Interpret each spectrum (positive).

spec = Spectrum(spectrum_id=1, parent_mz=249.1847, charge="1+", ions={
    69.0342: (40, "C4H5O+"),
    71.0497: (175, "C4H7O+"),
    105.0696: (35, "C8H9+"),
    107.0861: (28, "C8H11+"),
    119.0853: (42, "C9H11+"),
    121.1013: (253, "C9H13+"),
    133.0648: (310, "C9H9O+"),
    133.1015: (37, "C10H13+"),
    135.1164: (88, "C10H15+"),
    163.1112: (91, "C11H15O+ (C5H10O lost)"),
    179.1428: (416, "C12H19O+ (C4H6O lost)"),
    189.1258: 28,
    200.8061: 31,
    224.8845: 69,
    231.1736: (95, "C16H23O+ (H2O lost)"),
    249.1845: (999, "precursor")
})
Ion C16H25O2+, likely [M+H]+ of C16H24O2; structure open. (p = 0.85). It comes off at 5.4 min.

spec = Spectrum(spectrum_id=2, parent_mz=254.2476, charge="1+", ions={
    55.0549: (70, "C4H7+"),
    57.0705: (118, "C4H9+"),
    67.0548: (68, "C5H7+"),
    68.0494: (41, "C4H6N+"),
    69.0704: (138, "C5H9+"),
    71.0859: (83, "C5H11+"),
    80.9484: 44,
    81.0702: (89, "C6H9+"),
    83.0857: (116, "C6H11+"),
    92.0495: 52,
    93.0580: 61,
    93.0704: (51, "C7H9+"),
    95.0857: (92, "C7H11+"),
    96.0809: (78, "C6H10N+"),
    97.1019: (44, "C7H13+"),
    99.0557: 74,
    108.0445: 249,
    110.8924: 45,
    156.0112: 325,
    160.0868: 66,
    254.2473: (999, "precursor")
})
Composition C16H32NO+; not identified further. (p = 0.98). It comes off at 5.7 min.

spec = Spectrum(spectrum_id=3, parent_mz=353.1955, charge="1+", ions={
    57.0707: (80, "C4H9+"),
    69.0340: (48, "C4H5O+"),
    74.0971: 85,
    79.0549: (47, "C6H7+"),
    80.9483: 152,
    81.0705: (68, "C6H9+"),
    83.0858: (46, "C6H11+"),
    85.0653: (57, "C5H9O+"),
    90.9771: 147,
    93.0703: (40, "C7H9+"),
    111.0806: (142, "C7H11O+"),
    147.0804: (999, "C10H11O+"),
    165.0907: (62, "C10H13O2+"),
    224.8954: 64
})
Ion C19H29O6+, likely [M+H]+ of C19H28O6; structure open. (p = 0.86). It comes off at 5.8 min.

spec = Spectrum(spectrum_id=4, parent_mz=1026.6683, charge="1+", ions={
    72.0811: (93, "C4H10N+"),
    84.0447: (166, "C4H6NO+"),
    86.0969: (999, "C5H12N+"),
    102.0552: (353, "C4H8NO2+"),
    183.0622: 51,
    199.1807: (257, "C11H23N2O+"),
    201.1230: (121, "C9H17N2O3+"),
    212.2002: (219, "C13H26NO+"),
    224.9057: 128,
    227.1738: 302,
    229.1199: (72, "C11H13N6+"),
    234.9038: 58,
    245.1876: 74,
    314.2322: (201, "C17H32NO4+"),
    324.2149: (82, "C14H26N7O2+"),
    328.1855: (169, "C13H24N6O4+•"),
    342.1924: (53, "C18H24N5O2+"),
    342.2279: (717, "C18H32NO5+"),
    441.2687: (135, "C20H41O10+"),
    455.3109: (425, "C24H43N2O6+"),
    494.2583: 57,
    568.3906: (134, "C25H54N5O9+"),
    679.2836: 53
})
Ion C51H92N7O14+, likely [M+H]+ of C51H91N7O14; structure open. Class: Carboxylic acids and derivatives. (p = 0.75). It comes off at 5.8 min.
Possible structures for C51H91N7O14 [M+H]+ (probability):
  CC(C)CCCCCCCC(O)CC(=O)NC(CCC(=O)O)C(=O)NC(CC(C)C)C(=O)NC(CC(C)C)C(=O)NC(C(=O)NC(CC(=O)O)C(=O)NC(CC(C)C)C(=O)NC(CC(C)C)C(=O)O)C(C)C: 28%
  not listed: 72%

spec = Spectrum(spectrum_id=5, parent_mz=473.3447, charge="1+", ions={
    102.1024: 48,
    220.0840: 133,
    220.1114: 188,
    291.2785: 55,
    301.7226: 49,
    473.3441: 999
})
Best ion formula, uncertain: C24H50NaO7+. Another ion of the same compound would help confirm this. It comes off at 6.0 min.

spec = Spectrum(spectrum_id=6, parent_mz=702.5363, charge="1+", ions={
    87.0445: (108, "C4H7O2+"),
    89.0601: (999, "C4H9O2+"),
    133.0859: (484, "C6H13O3+"),
    177.1122: (90, "C8H17O4+"),
    219.0253: 100,
    226.9509: 59
})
[M+NH4]+ of C35H72O12; a weak lead is CCCCCCCCCCCCCOCCOCCOCCOCCOCCOCCOCCOCCOCCOCCOCCO or something close to it. Class: Organooxygen compounds. (p = 0.58). It comes off at 6.0 min.
Possible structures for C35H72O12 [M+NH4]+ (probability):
  CCCCCCCCCCCCCOCCOCCOCCOCCOCCOCCOCCOCCOCCOCCOCCO: 58%
  not listed: 42%

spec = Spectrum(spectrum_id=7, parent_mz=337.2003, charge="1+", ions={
    55.0549: (164, "C4H7+"),
    57.0342: (167, "C3H5O+"),
    57.0706: (220, "C4H9+"),
    67.0548: (159, "C5H7+"),
    69.0339: (116, "C4H5O+"),
    69.0704: (191, "C5H9+"),
    71.0497: (135, "C4H7O+"),
    73.0290: (73, "C3H5O2+"),
    79.0547: (234, "C6H7+"),
    81.0704: (296, "C6H9+"),
    83.0497: (99, "C5H7O+"),
    83.0859: (150, "C6H11+"),
    85.0290: (89, "C4H5O2+"),
    85.0652: (251, "C5H9O+"),
    93.0700: (152, "C7H9+"),
    95.0859: (196, "C7H11+"),
    97.0650: (85, "C6H9O+"),
    107.0857: (77, "C8H11+"),
    109.0650: (146, "C7H9O+"),
    109.1010: (64, "C8H13+"),
    111.0806: (349, "C7H11O+"),
    125.0965: (84, "C8H13O+"),
    127.0754: (125, "C7H11O2+"),
    133.1008: (237, "C10H13+"),
    149.0961: (999, "C10H13O+"),
    153.0909: (211, "C9H13O2+"),
    218.0203: 244,
    218.0470: 341
})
Ion C19H29O5+, likely [M+H]+ of C19H28O5; structure open. (p = 0.90). It comes off at 6.0 min.

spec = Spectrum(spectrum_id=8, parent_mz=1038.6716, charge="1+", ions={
    84.0447: (200, "C4H6NO+"),
    86.0969: (999, "C5H12N+"),
    102.0551: (151, "C4H8NO2+"),
    130.0496: (80, "C5H8NO3+"),
    132.1018: (47, "C6H14NO2+"),
    154.1594: (66, "C10H20N+"),
    176.2164: 45,
    183.1128: (46, "C9H15N2O2+"),
    197.1294: (45, "C10H17N2O2+"),
    199.1804: (152, "C11H23N2O+"),
    201.1229: (153, "C9H17N2O3+"),
    217.0818: (80, "C8H13N2O5+"),
    217.9456: 422,
    227.1751: (116, "C12H23N2O2+"),
    284.6854: 42,
    303.3110: 46,
    303.3440: 60,
    312.1559: 54,
    330.1668: 77,
    342.2652: (53, "C20H32N5+"),
    352.2478: (92, "C20H34NO4+"),
    369.1373: (46, "C10H21N6O9+"),
    370.2580: 98,
    397.2476: 63,
    443.2494: 112,
    483.3417: 50,
    687.4330: 45,
    855.2847: 51
})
Ion C52H92N7O14+, likely [M+H]+ of C52H91N7O14; structure open. Class: Peptidomimetics. (p = 0.90). It comes off at 6.1 min.

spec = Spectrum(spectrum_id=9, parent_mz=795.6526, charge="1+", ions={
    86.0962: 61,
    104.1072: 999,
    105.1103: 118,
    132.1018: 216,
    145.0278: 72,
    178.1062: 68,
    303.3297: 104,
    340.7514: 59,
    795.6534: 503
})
By mass alone: 132.1018 C6H14NO2+, 104.1072 C5H14NO+, 86.0962 C5H12N+. Possible markers: 104.1072 (choline). No confident formula. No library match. It comes off at 6.3 min.

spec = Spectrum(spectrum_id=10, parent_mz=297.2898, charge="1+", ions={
    55.0547: (75, "C4H7+"),
    57.0703: (79, "C4H9+"),
    69.0704: (88, "C5H9+"),
    70.0656: (106, "C4H8N+"),
    71.0859: (44, "C5H11+"),
    83.0860: (100, "C6H11+"),
    84.0813: (113, "C5H10N+"),
    97.1012: (65, "C7H13+"),
    217.9482: 60,
    217.9748: 163,
    256.2632: (999, "C16H34NO+ (C2H3N lost)")
})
Best ion formula, uncertain: C18H37N2O+. (p = 0.85). It comes off at 6.5 min.

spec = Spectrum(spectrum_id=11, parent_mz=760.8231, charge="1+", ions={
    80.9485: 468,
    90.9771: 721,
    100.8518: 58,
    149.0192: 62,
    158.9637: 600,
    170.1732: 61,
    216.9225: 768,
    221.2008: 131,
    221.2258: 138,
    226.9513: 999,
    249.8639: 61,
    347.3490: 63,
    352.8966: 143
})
Reads as salt cluster ion (C10H10O20ClNa12+). (p = 0.74). It comes off at 6.6 min.

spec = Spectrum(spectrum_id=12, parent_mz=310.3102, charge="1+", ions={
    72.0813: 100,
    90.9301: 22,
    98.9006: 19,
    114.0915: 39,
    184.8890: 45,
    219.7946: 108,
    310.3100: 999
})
Ion C20H40NO+, likely [M+H]+ of C20H39NO; structure open. It comes off at 6.7 min.

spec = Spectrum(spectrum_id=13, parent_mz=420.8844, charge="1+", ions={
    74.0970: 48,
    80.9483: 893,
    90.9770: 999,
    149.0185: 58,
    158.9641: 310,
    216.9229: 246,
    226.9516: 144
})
Likely inorganic or metal-containing ion. (p = 0.80). It comes off at 6.7 min.

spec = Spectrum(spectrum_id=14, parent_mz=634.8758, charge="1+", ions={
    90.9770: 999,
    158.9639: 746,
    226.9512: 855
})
Likely inorganic or metal-containing ion. (p = 0.80). It comes off at 7.0 min.

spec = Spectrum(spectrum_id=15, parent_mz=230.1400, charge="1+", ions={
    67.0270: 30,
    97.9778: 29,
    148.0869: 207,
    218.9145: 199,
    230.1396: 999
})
Best ion formula, uncertain: C12H16N5+. A better scan would help confirm this. It comes off at 7.6 min.

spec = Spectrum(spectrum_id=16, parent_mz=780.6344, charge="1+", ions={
    60.0813: (95, "C3H10N+"),
    73.0287: (92, "C3H5O2+"),
    86.0963: (57, "C5H12N+"),
    96.0969: 56,
    104.1072: (999, "C5H14NO+"),
    132.1015: (212, "C6H14NO2+"),
    189.1292: 52,
    201.2363: 56,
    224.9058: 122,
    341.8592: 61,
    523.0124: 56,
    590.0652: 53,
    746.0840: 53,
    754.2740: 61,
    780.6362: (460, "precursor")
})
Ion C46H86NO8+, likely [M]+ of C46H86NO8; structure open. Class: Glycerolipids. (p = 0.87). It comes off at 7.8 min.

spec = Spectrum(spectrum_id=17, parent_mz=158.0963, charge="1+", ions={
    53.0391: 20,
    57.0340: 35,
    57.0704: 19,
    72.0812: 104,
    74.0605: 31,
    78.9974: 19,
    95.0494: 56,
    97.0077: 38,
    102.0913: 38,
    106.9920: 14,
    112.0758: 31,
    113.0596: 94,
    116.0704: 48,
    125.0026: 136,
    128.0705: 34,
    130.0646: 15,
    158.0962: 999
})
Best ion formula, uncertain: C11H12N+. Possibly formed in the source. It comes off at 9.0 min.

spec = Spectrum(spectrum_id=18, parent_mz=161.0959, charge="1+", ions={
    66.9208: 62,
    68.0497: 173,
    79.0293: 176,
    93.0450: 257,
    96.0444: 84,
    105.0699: (117, "C8H9+ (C3H4O lost)"),
    119.0855: (144, "C9H11+ (C2H2O lost)"),
    120.0557: 460,
    133.0649: (999, "C9H9O+ (C2H4 lost)"),
    133.1003: (68, "C10H13+ (CO lost)"),
    161.0957: (562, "precursor")
})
Composition C11H13O+; not identified further. A better scan would help confirm this. (p = 0.98). It comes off at 9.1 min.

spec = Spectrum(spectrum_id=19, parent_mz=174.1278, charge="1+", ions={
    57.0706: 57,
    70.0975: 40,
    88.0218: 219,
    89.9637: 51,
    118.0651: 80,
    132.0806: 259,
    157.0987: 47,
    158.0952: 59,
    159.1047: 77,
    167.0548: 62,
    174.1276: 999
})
Tentatively 2,2,4-Trimethyl-1,2-dihydroquinoline, CC1=CC(C)(C)Nc2ccccc21 (C12H15N, [M+H]+). It comes off at 9.5 min.

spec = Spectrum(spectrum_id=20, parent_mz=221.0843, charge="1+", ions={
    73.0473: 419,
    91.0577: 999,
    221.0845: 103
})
Likely metal adduct ion. A better scan would help confirm this. (p = 0.95). It comes off at 9.9 min.

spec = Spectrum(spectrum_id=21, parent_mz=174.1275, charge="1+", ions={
    57.0343: 53,
    69.9774: 38,
    81.1104: 38,
    84.9649: 41,
    88.0218: 173,
    93.0578: (44, "C6H7N+•"),
    114.1509: 40,
    118.0647: (80, "C8H8N+ (C4H8 lost)"),
    119.9527: 45,
    132.0804: (201, "C9H10N+ (C3H6 lost)"),
    144.0813: (50, "C10H10N+ (C2H6 lost)"),
    145.0887: (62, "C10H11N+•"),
    159.1039: (75, "C11H13N+•"),
    167.0549: 73,
    174.1275: (999, "precursor")
})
Tentatively 2,2,4-Trimethyl-1,2-dihydroquinoline, CC1=CC(C)(C)Nc2ccccc21 (C12H15N, [M+H]+). (p = 0.53). It comes off at 9.9 min.
Possible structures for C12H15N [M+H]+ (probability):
  2,2,4-Trimethyl-1,2-dihydroquinoline, CC1=CC(C)(C)Nc2ccccc21: 53%
  not listed: 47%

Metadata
Organism: Bacillus subtilis
Instrument: Q Exactive HF
Preparation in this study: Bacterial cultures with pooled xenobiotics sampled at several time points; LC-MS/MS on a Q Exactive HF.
Sample metadata: time: time point 3; method: Q Exactive HF
Project: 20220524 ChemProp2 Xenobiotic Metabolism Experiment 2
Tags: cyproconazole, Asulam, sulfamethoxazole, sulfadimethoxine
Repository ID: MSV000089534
